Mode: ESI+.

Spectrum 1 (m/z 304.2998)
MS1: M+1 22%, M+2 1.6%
57.0702[4.43%] "C4H9+", 58.0654[3.97%] "C3H8N+", 69.0702[8.90%] "C5H9+", 71.0857[2.19%] "C5H11+", 75.0263[1.45%], 80.0499[34.35%] "C5H6N+", 91.0547[11.28%] "C7H7+", 111.1174[10.25%] "C8H15+", 212.2376[3.41%] "C14H30N+ (loss of C7H8)", 304.3009[100.00%] "C21H38N+ precursor"
Annotation: [M]+ of C21H38N; probably Cetylpyridinium, CCCCCCCCCCCCCCCC[n+]1ccccc1 or a near isomer. Likely class: Pyridines and derivatives. tR 10.3 min. Energy setting: 35.
Structure candidates for C21H38N [M]+, most likely first: 81% Cetylpyridinium, CCCCCCCCCCCCCCCC[n+]1ccccc1; 3% Benzododecinium, CCCCCCCCCCCC[N+](C)(C)Cc1ccccc1; 16% something else

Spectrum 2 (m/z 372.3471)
57.0702[12.15%] "C4H9+", 67.0544[8.22%] "C5H7+", 69.0701[6.88%] "C5H9+", 70.0653[6.03%] "C4H8N+", 71.0859[11.40%] "C5H11+", 73.0471[10.02%], 81.0701[8.72%] "C6H9+", 88.0761[23.36%] "C4H10NO+", 91.0578[11.47%], 95.0858[9.16%] "C7H11+", 106.0867[49.32%] "C4H12NO2+", 213.9568[7.46%], 268.2645[42.38%] "C17H34NO+", 269.2678[100.00%], 286.0105[7.61%], 311.2960[6.26%] "C20H39O2+ (loss of C2H7NO)", 356.0721[7.81%], 372.3486[10.05%] "C22H46NO3+ precursor"
Annotation: C22H46NO3+; most likely C22H45NO3 as [M+H]+. No structure assigned. A better scan would help confirm this. The spectrum may be mixed. tR 10.3 min. Energy setting: 35.
Structure candidates for C22H45NO3 [M+H]+, most likely first: 44% N,N-bis(2-hydroxyethyl)octadecanamide, CCCCCCCCCCCCCCCCCC(=O)N(CCO)CCO; 56% something else

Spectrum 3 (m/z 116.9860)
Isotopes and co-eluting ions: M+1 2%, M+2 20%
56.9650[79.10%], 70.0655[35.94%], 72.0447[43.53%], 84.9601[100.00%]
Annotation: Likely inorganic or metal-containing ion. A better scan would help confirm this. tR 10.3 min. Energy setting: 35.

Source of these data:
Sample origin: Vibrio cholerae
Instrument: Thermo Fusion Orbitrap
Sample: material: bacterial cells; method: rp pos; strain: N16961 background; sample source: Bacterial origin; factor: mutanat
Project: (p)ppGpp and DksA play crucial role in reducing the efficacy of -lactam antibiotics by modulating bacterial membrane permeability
